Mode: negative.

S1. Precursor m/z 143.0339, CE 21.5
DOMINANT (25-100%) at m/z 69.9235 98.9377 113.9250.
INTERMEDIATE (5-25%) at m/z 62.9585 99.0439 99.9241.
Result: Likely inorganic or metal-containing ion. This scan alone may not settle the call. The spectrum may be mixed. Elutes at 12.4 min.

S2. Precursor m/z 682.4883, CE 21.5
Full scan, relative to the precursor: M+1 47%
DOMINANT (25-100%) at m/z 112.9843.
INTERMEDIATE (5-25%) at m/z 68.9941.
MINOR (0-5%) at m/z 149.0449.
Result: Tentative composition C36H69NNaO9-. This ion alone may not settle the call. Elutes at 12.4 min.

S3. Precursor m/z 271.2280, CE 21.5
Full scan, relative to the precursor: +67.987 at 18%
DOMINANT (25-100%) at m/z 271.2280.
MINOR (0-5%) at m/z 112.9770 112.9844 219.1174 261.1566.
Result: Tentative composition C16H31O3-. Elutes at 12.4 min.

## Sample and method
Organism: Solanum lycopersicum
MS platform: Thermo Q Exactive Plus Orbitrap
Study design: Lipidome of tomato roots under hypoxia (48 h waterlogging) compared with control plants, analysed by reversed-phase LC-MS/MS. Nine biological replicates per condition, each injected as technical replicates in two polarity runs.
Material: roots
Extract: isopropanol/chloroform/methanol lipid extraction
Method: C30 reversed phase, negative mode
Treatment: hypoxia (48 h waterlogging)
Strain: Moneymaker
Dataset: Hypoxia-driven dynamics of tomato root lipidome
